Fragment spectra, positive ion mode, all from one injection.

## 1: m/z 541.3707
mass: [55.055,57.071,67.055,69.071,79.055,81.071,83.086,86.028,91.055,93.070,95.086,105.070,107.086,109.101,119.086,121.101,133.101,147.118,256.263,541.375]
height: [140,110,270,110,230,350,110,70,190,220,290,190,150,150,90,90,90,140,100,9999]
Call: Low-mass fragments fit 95.086 C7H11+, 93.070 C7H9+, 91.055 C7H7+, 81.071 C6H9+, 79.055 C6H7+. Formula: undetermined. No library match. Collision energy 27.5.

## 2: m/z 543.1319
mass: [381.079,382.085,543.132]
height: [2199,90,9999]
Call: Mass differences fit C6H10O5 to 381.079. Best ion formula, uncertain: C21H28NaO15+. (p = 0.66). Collision energy 27.5.

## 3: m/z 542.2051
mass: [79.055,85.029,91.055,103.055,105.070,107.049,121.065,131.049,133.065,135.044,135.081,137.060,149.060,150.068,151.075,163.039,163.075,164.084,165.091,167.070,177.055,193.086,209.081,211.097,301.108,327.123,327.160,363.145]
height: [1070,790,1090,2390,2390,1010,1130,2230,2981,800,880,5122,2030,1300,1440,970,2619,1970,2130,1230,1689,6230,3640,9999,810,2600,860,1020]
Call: Best ion formula, uncertain: C25H36NO10S+. (p = 0.81). Collision energy 27.5.

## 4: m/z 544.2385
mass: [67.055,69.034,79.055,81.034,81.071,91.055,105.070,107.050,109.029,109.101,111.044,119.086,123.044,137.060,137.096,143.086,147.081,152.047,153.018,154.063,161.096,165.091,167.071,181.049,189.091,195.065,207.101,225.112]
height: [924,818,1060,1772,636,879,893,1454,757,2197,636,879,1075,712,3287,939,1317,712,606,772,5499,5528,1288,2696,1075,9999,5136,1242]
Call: Best ion formula, uncertain: C25H38NO12+. (p = 0.76). Collision energy 27.5.

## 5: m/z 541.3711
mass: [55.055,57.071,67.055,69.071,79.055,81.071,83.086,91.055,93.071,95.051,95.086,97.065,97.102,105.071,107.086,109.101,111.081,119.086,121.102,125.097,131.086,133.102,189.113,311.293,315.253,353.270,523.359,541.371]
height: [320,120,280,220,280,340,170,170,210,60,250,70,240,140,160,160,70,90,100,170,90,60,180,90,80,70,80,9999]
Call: Low-mass fragments fit 97.102 C7H13+, 95.086 C7H11+, 93.071 C7H9+, 83.086 C6H11+, 79.055 C6H7+. Formula: undetermined. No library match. Collision energy 27.5.

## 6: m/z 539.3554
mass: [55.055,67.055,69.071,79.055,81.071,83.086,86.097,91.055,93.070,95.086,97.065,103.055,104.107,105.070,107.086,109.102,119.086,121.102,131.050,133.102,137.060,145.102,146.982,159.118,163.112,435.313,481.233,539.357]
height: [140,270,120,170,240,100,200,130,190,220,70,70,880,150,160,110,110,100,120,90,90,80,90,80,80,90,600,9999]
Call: Low-mass fragments fit 107.086 C8H11+, 104.107 C5H14NO+, 95.086 C7H11+, 93.070 C7H9+, 86.097 C5H12N+. Formula: undetermined. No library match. Collision energy 27.5.

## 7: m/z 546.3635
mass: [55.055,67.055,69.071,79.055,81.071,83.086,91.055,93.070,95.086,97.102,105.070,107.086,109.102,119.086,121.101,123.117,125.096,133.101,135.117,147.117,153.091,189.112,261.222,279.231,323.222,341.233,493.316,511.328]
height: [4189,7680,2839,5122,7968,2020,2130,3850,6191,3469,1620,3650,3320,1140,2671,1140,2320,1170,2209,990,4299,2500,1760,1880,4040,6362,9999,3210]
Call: Mass differences fit H2O + NH3 to 511.328. Best ion formula, uncertain: C28H52NO9+. (p = 0.87). Collision energy 27.5.

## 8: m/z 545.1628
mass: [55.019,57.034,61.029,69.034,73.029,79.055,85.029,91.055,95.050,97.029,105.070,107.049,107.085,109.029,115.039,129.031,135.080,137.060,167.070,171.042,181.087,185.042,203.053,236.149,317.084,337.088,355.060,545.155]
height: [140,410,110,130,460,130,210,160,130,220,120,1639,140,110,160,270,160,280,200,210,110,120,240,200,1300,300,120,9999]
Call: Low-mass fragments fit 107.049 C7H7O+, 97.029 C5H5O2+, 91.055 C7H7+, 85.029 C4H5O2+, 73.029 C3H5O2+. Formula: undetermined. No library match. Collision energy 27.5.

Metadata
Study organism: Callistemon rigidus
MS platform: Q Exactive
Title: Reference metabolome of Callistemon rigidus, several tissues, redundant spectra removed
